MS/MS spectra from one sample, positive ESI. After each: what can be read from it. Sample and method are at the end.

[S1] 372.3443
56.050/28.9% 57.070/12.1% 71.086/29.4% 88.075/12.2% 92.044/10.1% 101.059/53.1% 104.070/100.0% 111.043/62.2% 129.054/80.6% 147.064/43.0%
Tentative composition C22H46NO3+. (p = 0.89). Observed at 16.3 min.
Peaks: 129.054 C6H9O3+ | 111.043 C6H7O2+ | 104.070 C4H10NO2+ | 101.059 C5H9O2+ | 88.075 C4H10NO+ | 71.086 C5H11+ | 57.070 C4H9+ | 56.050 C3H6N+

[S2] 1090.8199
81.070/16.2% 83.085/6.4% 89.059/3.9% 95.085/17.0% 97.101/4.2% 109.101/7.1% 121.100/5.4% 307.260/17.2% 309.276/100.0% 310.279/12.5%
Low-mass fragments fit 121.100 C9H13+, 109.101 C8H13+, 95.085 C7H11+, 83.085 C6H11+, 81.070 C6H9+. Observed at 19.3 min.

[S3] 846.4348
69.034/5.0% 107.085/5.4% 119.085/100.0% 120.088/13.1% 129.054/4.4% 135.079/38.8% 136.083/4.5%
Tentative composition C48H64NO12+. This ion alone may not settle the call. (p = 0.60). Observed at 15.1 min.
Peaks: 135.079 C9H11O+ | 129.054 C6H9O3+ | 119.085 C9H11+ | 107.085 C8H11+ | 69.034 C4H5O+

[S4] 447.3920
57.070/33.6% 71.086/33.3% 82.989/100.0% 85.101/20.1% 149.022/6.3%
C26H56O3P+; most likely C26H55O3P as [M+H]+. No structure assigned. (p = 0.88). Observed at 18.5 min.
Peaks: 85.101 C6H13+ | 82.989 H4O3P+ | 71.086 C5H11+ | 57.070 C4H9+
Ranked candidates for C26H55O3P [M+H]+: ditridecyl hydrogen phosphite, CCCCCCCCCCCCCOP(O)OCCCCCCCCCCCCC (30%) | bis(11-methyldodecyl) hydrogen phosphite, CC(C)CCCCCCCCCCOP(O)OCCCCCCCCCCC(C)C (7%) | octyl bis(3,5,5-trimethylhexyl) phosphite, CCCCCCCCOP(OCCC(C)CC(C)(C)C)OCCC(C)CC(C)(C)C (4%) | decyl dioctyl phosphite, CCCCCCCCCCOP(OCCCCCCCC)OCCCCCCCC (4%) | CC(C)CCCCCCCOP(OCCCCCC(C)C)OCCCCCC(C)C (in silico) (3%) | not listed (52%)

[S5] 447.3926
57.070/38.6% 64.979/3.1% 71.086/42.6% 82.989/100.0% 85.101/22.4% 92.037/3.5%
C26H56O3P+; most likely C26H55O3P as [M+H]+. No structure assigned. (p = 0.87). Observed at 17.1 min.
Peaks: 85.101 C6H13+ | 82.989 H4O3P+ | 71.086 C5H11+ | 57.070 C4H9+
Ranked candidates for C26H55O3P [M+H]+: ditridecyl hydrogen phosphite, CCCCCCCCCCCCCOP(O)OCCCCCCCCCCCCC (30%) | bis(11-methyldodecyl) hydrogen phosphite, CC(C)CCCCCCCCCCOP(O)OCCCCCCCCCCC(C)C (7%) | octyl bis(3,5,5-trimethylhexyl) phosphite, CCCCCCCCOP(OCCC(C)CC(C)(C)C)OCCC(C)CC(C)(C)C (4%) | decyl dioctyl phosphite, CCCCCCCCCCOP(OCCCCCCCC)OCCCCCCCC (4%) | CC(C)CCCCCCCOP(OCCCCCC(C)C)OCCCCCC(C)C (in silico) (3%) | not listed (52%)

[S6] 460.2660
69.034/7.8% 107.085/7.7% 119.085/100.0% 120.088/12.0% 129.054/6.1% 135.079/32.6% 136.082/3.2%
Low-mass fragments fit 129.054 C6H9O3+, 119.085 C9H11+, 107.085 C8H11+, 69.034 C4H5O+. Observed at 15.5 min.

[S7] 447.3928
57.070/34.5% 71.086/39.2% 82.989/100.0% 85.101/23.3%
C26H56O3P+; most likely C26H55O3P as [M+H]+. No structure assigned. (p = 0.88). Observed at 17.5 min.
Peaks: 85.101 C6H13+ | 82.989 H4O3P+ | 71.086 C5H11+ | 57.070 C4H9+
Ranked candidates for C26H55O3P [M+H]+: ditridecyl hydrogen phosphite, CCCCCCCCCCCCCOP(O)OCCCCCCCCCCCCC (30%) | bis(11-methyldodecyl) hydrogen phosphite, CC(C)CCCCCCCCCCOP(O)OCCCCCCCCCCC(C)C (7%) | octyl bis(3,5,5-trimethylhexyl) phosphite, CCCCCCCCOP(OCCC(C)CC(C)(C)C)OCCC(C)CC(C)(C)C (4%) | decyl dioctyl phosphite, CCCCCCCCCCOP(OCCCCCCCC)OCCCCCCCC (4%) | CC(C)CCCCCCCOP(OCCCCCC(C)C)OCCCCCC(C)C (in silico) (3%) | not listed (52%)

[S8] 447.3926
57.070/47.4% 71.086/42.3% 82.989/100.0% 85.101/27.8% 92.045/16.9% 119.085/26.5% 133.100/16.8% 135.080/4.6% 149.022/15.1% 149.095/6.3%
C26H56O3P+; most likely C26H55O3P as [M+H]+. No structure assigned. (p = 0.84). Observed at 15.8 min.
Peaks: 133.100 C10H13+ | 119.085 C9H11+ | 85.101 C6H13+ | 82.989 H4O3P+ | 71.086 C5H11+ | 57.070 C4H9+
Ranked candidates for C26H55O3P [M+H]+: ditridecyl hydrogen phosphite, CCCCCCCCCCCCCOP(O)OCCCCCCCCCCCCC (30%) | bis(11-methyldodecyl) hydrogen phosphite, CC(C)CCCCCCCCCCOP(O)OCCCCCCCCCCC(C)C (7%) | octyl bis(3,5,5-trimethylhexyl) phosphite, CCCCCCCCOP(OCCC(C)CC(C)(C)C)OCCC(C)CC(C)(C)C (4%) | decyl dioctyl phosphite, CCCCCCCCCCOP(OCCCCCCCC)OCCCCCCCC (4%) | CC(C)CCCCCCCOP(OCCCCCC(C)C)OCCCCCC(C)C (in silico) (3%) | not listed (52%)

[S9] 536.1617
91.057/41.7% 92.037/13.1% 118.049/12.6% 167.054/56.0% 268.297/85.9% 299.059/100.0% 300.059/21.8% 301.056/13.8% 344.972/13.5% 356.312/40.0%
Low-mass fragments fit 118.049 C4H8NO3+. Observed at 16.7 min.

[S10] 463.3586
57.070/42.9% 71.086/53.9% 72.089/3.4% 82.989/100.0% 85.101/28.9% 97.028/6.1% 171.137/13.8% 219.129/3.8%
The ion is C25H51O7+. This ion alone may not settle the call. (p = 0.92). Observed at 19.2 min.
Peaks: 171.137 C10H19O2+ | 97.028 C5H5O2+ | 85.101 C6H13+ | 71.086 C5H11+ | 57.070 C4H9+

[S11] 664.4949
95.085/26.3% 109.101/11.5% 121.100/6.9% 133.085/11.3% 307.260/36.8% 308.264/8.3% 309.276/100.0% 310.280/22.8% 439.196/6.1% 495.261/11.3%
C35H70NO10+; most likely C35H66O10 as [M+NH4]+. No structure assigned. (p = 0.89). Observed at 18.8 min.
Peaks: 309.276 C20H37O2+ | 307.260 C20H35O2+ | 121.100 C9H13+ | 109.101 C8H13+ | 95.085 C7H11+

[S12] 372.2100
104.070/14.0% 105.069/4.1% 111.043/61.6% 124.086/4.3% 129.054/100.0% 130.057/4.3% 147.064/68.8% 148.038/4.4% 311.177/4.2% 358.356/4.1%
Ranked ion formulas (unconfirmed): C17H30N3O6+ (score 0.74, explains 76%). If right, neutral C17H29N3O6, [M+H]+. Under C17H30N3O6+: fragment formulas: 148.038 C8H6NO2+, 147.064 C6H11O4+, 129.054 C6H9O3+, 124.086 C6H10N3+, 111.043 C6H7O2+, 105.069 C8H9+, 104.070 C4H10NO2+. Observed at 16.1 min.

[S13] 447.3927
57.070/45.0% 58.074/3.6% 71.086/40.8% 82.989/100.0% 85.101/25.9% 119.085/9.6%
C26H56O3P+; most likely C26H55O3P as [M+H]+. No structure assigned. (p = 0.88). Observed at 16.6 min.
Peaks: 119.085 C9H11+ | 85.101 C6H13+ | 82.989 H4O3P+ | 71.086 C5H11+ | 57.070 C4H9+
Ranked candidates for C26H55O3P [M+H]+: ditridecyl hydrogen phosphite, CCCCCCCCCCCCCOP(O)OCCCCCCCCCCCCC (30%) | bis(11-methyldodecyl) hydrogen phosphite, CC(C)CCCCCCCCCCOP(O)OCCCCCCCCCCC(C)C (7%) | octyl bis(3,5,5-trimethylhexyl) phosphite, CCCCCCCCOP(OCCC(C)CC(C)(C)C)OCCC(C)CC(C)(C)C (4%) | decyl dioctyl phosphite, CCCCCCCCCCOP(OCCCCCCCC)OCCCCCCCC (4%) | CC(C)CCCCCCCOP(OCCCCCC(C)C)OCCCCCC(C)C (in silico) (3%) | not listed (52%)

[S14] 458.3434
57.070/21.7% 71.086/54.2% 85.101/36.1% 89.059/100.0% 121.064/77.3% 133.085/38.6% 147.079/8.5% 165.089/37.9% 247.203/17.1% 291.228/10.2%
[M+NH4]+ of C25H44O6; a weak lead is CCCCCCCCCc1ccc(OCCOCCOCCOCCOCCO)cc1 or something close to it. Class: Benzene and substituted derivatives. (p = 0.51). Observed at 18.3 min.
Peaks: 247.203 C17H27O+ | 165.089 C10H13O2+ | 147.079 C10H11O+ | 121.064 C8H9O+ | 85.101 C6H13+ | 71.086 C5H11+ | 57.070 C4H9+
Ranked candidates for C25H44O6 [M+NH4]+: CCCCCCCCCc1ccc(OCCOCCOCCOCCOCCO)cc1 (17%) | CCCCCCC(C)(C)c1ccc(OCCOCCOCCOCCOCCO)cc1 (13%) | not listed (70%)

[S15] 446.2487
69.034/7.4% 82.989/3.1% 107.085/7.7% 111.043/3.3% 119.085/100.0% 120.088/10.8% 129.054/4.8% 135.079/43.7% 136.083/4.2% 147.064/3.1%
C25H36NO6+; most likely C25H32O6 as [M+NH4]+. No structure assigned. (p = 0.88). Observed at 15.0 min.
Peaks: 135.079 C9H11O+ | 129.054 C6H9O3+ | 119.085 C9H11+ | 107.085 C8H11+ | 69.034 C4H5O+
Ranked candidates for C25H32O6 [M+NH4]+: Cc1ccc(C2OC(C(O)CO)C3OC(c4ccc(C)c(C)c4)OC(C)C3O2)cc1C (13%) | Cc1ccc(C2OC3COC(c4ccc(C(C)C)cc4)OC3C(C(O)CO)O2)cc1C (9%) | Cc1ccc(C2OCC3OC(c4ccc(C(C)C)cc4)OC(C(O)CO)C3O2)cc1C (5%) | not listed (73%)

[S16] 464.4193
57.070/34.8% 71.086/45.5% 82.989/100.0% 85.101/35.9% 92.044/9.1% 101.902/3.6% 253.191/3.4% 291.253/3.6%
Tentative composition C26H59NO3P+. This ion alone may not settle the call. (p = 0.86). Observed at 16.1 min.
Peaks: 85.101 C6H13+ | 82.989 H4O3P+ | 71.086 C5H11+ | 57.070 C4H9+

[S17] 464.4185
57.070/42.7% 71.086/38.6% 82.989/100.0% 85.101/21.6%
Tentative composition C26H59NO3P+. This ion alone may not settle the call. (p = 0.86). Observed at 18.5 min.
Peaks: 85.101 C6H13+ | 82.989 H4O3P+ | 71.086 C5H11+ | 57.070 C4H9+

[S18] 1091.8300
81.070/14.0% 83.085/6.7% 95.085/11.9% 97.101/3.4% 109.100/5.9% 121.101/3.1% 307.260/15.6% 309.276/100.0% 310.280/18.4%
Low-mass fragments fit 109.100 C8H13+, 95.085 C7H11+, 83.085 C6H11+, 81.070 C6H9+. Observed at 17.9 min.

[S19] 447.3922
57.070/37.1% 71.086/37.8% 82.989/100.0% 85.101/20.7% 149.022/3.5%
C26H56O3P+; most likely C26H55O3P as [M+H]+. No structure assigned. (p = 0.88). Observed at 17.9 min.
Peaks: 85.101 C6H13+ | 82.989 H4O3P+ | 71.086 C5H11+ | 57.070 C4H9+
Ranked candidates for C26H55O3P [M+H]+: ditridecyl hydrogen phosphite, CCCCCCCCCCCCCOP(O)OCCCCCCCCCCCCC (30%) | bis(11-methyldodecyl) hydrogen phosphite, CC(C)CCCCCCCCCCOP(O)OCCCCCCCCCCC(C)C (7%) | octyl bis(3,5,5-trimethylhexyl) phosphite, CCCCCCCCOP(OCCC(C)CC(C)(C)C)OCCC(C)CC(C)(C)C (4%) | decyl dioctyl phosphite, CCCCCCCCCCOP(OCCCCCCCC)OCCCCCCCC (4%) | CC(C)CCCCCCCOP(OCCCCCC(C)C)OCCCCCC(C)C (in silico) (3%) | not listed (52%)

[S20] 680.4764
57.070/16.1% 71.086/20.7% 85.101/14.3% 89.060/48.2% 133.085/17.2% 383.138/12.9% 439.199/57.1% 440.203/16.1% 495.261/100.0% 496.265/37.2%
[M+NH4]+ of C42H63O4P; a weak lead is Tris(2,4-di-tert-butylphenyl)phosphate, CC(C)(C)c1ccc(OP(=O)(Oc2ccc(C(C)(C)C)cc2C(C)(C)C)Oc2ccc(C(C)(C)C)cc2C(C)(C)C)c(C(C)(C)C)c1 or something close to it. (p = 0.58). Observed at 17.9 min.
Peaks: 495.261 C30H40O4P+ | 439.199 C26H32O4P+ | 383.138 C22H24O4P+ | 85.101 C6H13+ | 71.086 C5H11+ | 57.070 C4H9+
Ranked candidates for C42H63O4P [M+NH4]+: Tris(2,4-di-tert-butylphenyl)phosphate, CC(C)(C)c1ccc(OP(=O)(Oc2ccc(C(C)(C)C)cc2C(C)(C)C)Oc2ccc(C(C)(C)C)cc2C(C)(C)C)c(C(C)(C)C)c1 (32%) | tris(3,5-ditert-butylphenyl) phosphate, CC(C)(C)c1cc(OP(=O)(Oc2cc(C(C)(C)C)cc(C(C)(C)C)c2)Oc2cc(C(C)(C)C)cc(C(C)(C)C)c2)cc(C(C)(C)C)c1 (3%) | not listed (65%)

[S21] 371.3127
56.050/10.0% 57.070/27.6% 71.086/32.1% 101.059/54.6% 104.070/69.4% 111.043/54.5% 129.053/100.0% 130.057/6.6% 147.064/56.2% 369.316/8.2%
Likely Di(2-ethylhexyl) adipate, CCCCC(CC)COC(=O)CCCCC(=O)OCC(CC)CCCC (C22H42O4, [M+H]+). Class: Fatty Acyls. (p = 0.86). Observed at 16.3 min.
Peaks: 147.064 C6H11O4+ | 129.053 C6H9O3+ | 111.043 C6H7O2+ | 101.059 C5H9O2+ | 71.086 C5H11+ | 57.070 C4H9+
Ranked candidates for C22H42O4 [M+H]+: Di(2-ethylhexyl) adipate, CCCCC(CC)COC(=O)CCCCC(=O)OCC(CC)CCCC (86%) | not listed (14%)

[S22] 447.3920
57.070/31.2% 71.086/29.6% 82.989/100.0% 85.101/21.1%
C26H56O3P+; most likely C26H55O3P as [M+H]+. No structure assigned. (p = 0.87). Observed at 19.0 min.
Peaks: 85.101 C6H13+ | 82.989 H4O3P+ | 71.086 C5H11+ | 57.070 C4H9+
Ranked candidates for C26H55O3P [M+H]+: ditridecyl hydrogen phosphite, CCCCCCCCCCCCCOP(O)OCCCCCCCCCCCCC (30%) | bis(11-methyldodecyl) hydrogen phosphite, CC(C)CCCCCCCCCCOP(O)OCCCCCCCCCCC(C)C (7%) | octyl bis(3,5,5-trimethylhexyl) phosphite, CCCCCCCCOP(OCCC(C)CC(C)(C)C)OCCC(C)CC(C)(C)C (4%) | decyl dioctyl phosphite, CCCCCCCCCCOP(OCCCCCCCC)OCCCCCCCC (4%) | CC(C)CCCCCCCOP(OCCCCCC(C)C)OCCCCCC(C)C (in silico) (3%) | not listed (52%)

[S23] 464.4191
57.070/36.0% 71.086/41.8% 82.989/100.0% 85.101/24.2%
Tentative composition C26H59NO3P+. This ion alone may not settle the call. (p = 0.88). Observed at 17.3 min.
Peaks: 85.101 C6H13+ | 82.989 H4O3P+ | 71.086 C5H11+ | 57.070 C4H9+

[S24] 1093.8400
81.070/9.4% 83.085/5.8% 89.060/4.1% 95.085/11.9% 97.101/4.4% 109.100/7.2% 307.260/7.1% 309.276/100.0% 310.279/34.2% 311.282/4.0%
Low-mass fragments fit 109.100 C8H13+, 95.085 C7H11+, 83.085 C6H11+, 81.070 C6H9+. Observed at 19.2 min.

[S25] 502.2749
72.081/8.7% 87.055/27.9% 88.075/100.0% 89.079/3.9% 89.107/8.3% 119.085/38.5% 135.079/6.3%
Low-mass fragments fit 119.085 C9H11+, 89.107 C4H13N2+, 88.075 C4H10NO+, 87.055 C3H7N2O+, 72.081 C4H10N+. Observed at 15.0 min.

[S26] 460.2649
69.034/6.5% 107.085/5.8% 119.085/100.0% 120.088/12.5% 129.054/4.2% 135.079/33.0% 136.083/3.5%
Low-mass fragments fit 135.079 C9H11O+, 119.085 C9H11+, 107.085 C8H11+, 69.034 C4H5O+. Observed at 15.0 min.

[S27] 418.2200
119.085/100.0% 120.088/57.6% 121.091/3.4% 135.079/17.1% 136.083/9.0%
Low-mass fragments fit 119.085 C9H11+. Observed at 14.9 min.

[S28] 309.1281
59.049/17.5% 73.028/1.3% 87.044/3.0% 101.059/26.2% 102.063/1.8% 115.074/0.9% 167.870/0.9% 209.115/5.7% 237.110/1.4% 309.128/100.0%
Low-mass fragments fit 101.059 C5H9O2+, 87.044 C4H7O2+, 59.049 C3H7O+. Ranked ion formulas (unconfirmed): C14H22NaO6+ (score 0.10, explains 77%). Observed at 14.6 min.

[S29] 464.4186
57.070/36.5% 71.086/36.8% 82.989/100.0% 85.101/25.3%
Tentative composition C26H59NO3P+. This ion alone may not settle the call. (p = 0.85). Observed at 17.9 min.
Peaks: 85.101 C6H13+ | 82.989 H4O3P+ | 71.086 C5H11+ | 57.070 C4H9+

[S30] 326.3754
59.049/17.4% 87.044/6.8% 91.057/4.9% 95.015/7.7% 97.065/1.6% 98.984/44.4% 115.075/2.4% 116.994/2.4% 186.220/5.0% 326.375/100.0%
Low-mass fragments fit 115.075 C6H11O2+, 87.044 C4H7O2+, 59.049 C3H7O+. Observed at 16.1 min.

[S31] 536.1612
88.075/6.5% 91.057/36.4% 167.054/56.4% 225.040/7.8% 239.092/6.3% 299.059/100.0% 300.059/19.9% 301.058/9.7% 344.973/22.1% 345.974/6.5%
Likely siloxane background ion. (p = 0.95). Observed at 18.0 min.

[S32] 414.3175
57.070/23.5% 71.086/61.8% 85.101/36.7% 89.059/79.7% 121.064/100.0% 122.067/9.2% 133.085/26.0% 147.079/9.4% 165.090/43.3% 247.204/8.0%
[M+NH4]+ of C23H40O5; a weak lead is nonoxynol 4, CCCCCCCCCc1ccc(OCCOCCOCCOCCO)cc1 or something close to it. (p = 0.51). Observed at 18.3 min.
Peaks: 165.090 C10H13O2+ | 147.079 C10H11O+ | 121.064 C8H9O+ | 85.101 C6H13+ | 71.086 C5H11+ | 57.070 C4H9+
Ranked candidates for C23H40O5 [M+NH4]+: CCCCCCC(C)(C)c1ccc(OCCOCCOCCOCCO)cc1 (30%) | nonoxynol 4, CCCCCCCCCc1ccc(OCCOCCOCCOCCO)cc1 (15%) | not listed (55%)

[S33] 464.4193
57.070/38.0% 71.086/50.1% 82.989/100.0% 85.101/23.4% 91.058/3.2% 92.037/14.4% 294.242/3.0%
Tentative composition C26H59NO3P+. This ion alone may not settle the call. (p = 0.87). Observed at 16.5 min.
Peaks: 85.101 C6H13+ | 82.989 H4O3P+ | 71.086 C5H11+ | 57.070 C4H9+

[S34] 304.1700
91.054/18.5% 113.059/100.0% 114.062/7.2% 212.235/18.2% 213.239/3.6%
Low-mass fragments fit 113.059 C6H9O2+, 91.054 C7H7+. Commonly read as 91.054 (benzyl or tropylium), though other structures fit. Observed at 14.8 min.

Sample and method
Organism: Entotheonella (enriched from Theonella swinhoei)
Mass spectrometer: Q Exactive
Study design: Extracts of the marine sponge Theonella swinhoei (yellow chemotype) were compared with extracts of Entotheonella-enriched cell fractions obtained by differential centrifugation. The aim was to show which sponge natural products are associated with the Entotheonella symbiont.
Data set: Theonella swinhoei (yellow chemotype) and Entotheonella enriched cell fractions
